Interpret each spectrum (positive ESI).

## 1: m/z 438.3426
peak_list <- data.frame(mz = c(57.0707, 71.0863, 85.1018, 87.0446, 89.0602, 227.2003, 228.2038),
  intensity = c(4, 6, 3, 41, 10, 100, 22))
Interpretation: Fragments with one fitting formula: 89.0602 C4H9O2+, 87.0446 C4H7O2+, 71.0863 C5H11+. RT = 1842 s

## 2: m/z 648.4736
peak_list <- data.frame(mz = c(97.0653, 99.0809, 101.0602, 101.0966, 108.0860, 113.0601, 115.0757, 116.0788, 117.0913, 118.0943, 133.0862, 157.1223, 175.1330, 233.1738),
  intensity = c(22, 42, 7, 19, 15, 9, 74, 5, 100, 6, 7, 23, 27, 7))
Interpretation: Fragments with one fitting formula: 117.0913 C6H13O2+, 115.0757 C6H11O2+, 101.0966 C6H13O+, 99.0809 C6H11O+, 97.0653 C6H9O+. RT = 1840 s

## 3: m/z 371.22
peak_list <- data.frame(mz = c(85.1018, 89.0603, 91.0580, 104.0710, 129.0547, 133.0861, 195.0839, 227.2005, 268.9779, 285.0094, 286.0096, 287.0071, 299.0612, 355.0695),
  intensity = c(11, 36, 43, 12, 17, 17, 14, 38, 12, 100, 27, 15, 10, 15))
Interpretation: Fragments with one fitting formula: 104.0710 C4H10NO2+, 89.0603 C4H9O2+, 85.1018 C6H13+. Often a marker: 89.0603 (polyethylene glycol unit); isomers are possible. RT = 1840 s

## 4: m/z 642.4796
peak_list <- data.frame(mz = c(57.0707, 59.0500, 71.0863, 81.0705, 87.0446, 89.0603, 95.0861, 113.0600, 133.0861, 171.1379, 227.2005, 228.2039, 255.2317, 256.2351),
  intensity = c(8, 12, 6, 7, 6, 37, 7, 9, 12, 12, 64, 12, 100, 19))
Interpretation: Fragments with one fitting formula: 113.0600 C6H9O2+, 95.0861 C7H11+, 89.0603 C4H9O2+, 59.0500 C3H7O+, 57.0707 C4H9+. Often a marker: 89.0603 (polyethylene glycol unit); isomers are possible. RT = 1839 s

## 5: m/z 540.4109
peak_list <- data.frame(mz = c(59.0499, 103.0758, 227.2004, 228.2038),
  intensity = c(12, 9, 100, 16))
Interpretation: Fragments with one fitting formula: 103.0758 C5H11O2+, 59.0499 C3H7O+. RT = 1841 s

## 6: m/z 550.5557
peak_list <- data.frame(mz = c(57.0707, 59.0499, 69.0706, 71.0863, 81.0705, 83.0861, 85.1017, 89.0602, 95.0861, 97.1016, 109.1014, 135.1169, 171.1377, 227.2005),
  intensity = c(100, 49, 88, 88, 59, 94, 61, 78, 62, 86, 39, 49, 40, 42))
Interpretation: Fragments with one fitting formula: 97.1016 C7H13+, 83.0861 C6H11+, 71.0863 C5H11+, 69.0706 C5H9+, 57.0707 C4H9+. RT = 1843 s

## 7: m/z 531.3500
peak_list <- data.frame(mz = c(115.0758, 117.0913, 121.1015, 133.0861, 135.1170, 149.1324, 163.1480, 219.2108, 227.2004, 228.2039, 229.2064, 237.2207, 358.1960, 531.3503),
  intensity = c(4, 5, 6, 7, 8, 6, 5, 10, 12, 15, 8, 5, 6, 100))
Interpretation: Fragments with one fitting formula: 149.1324 C11H17+, 135.1170 C10H15+, 121.1015 C9H13+, 117.0913 C6H13O2+, 115.0758 C6H11O2+. RT = 1841 s

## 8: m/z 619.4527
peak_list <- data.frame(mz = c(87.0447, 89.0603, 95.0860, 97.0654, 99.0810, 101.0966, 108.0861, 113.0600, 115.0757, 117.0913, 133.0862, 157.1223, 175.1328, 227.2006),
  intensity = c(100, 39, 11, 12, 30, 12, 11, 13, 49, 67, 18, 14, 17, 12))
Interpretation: Fragments with one fitting formula: 117.0913 C6H13O2+, 115.0757 C6H11O2+, 99.0810 C6H11O+, 89.0603 C4H9O2+, 87.0447 C4H7O2+. Often a marker: 89.0603 (polyethylene glycol unit); isomers are possible. RT = 1840 s

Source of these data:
Organism or sample type: Theonella swinhoei
MS platform: Q Exactive
Preparation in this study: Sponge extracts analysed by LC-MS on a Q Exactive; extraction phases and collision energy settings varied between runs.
Title: Theonella swinhoei (white chemotype)
Repository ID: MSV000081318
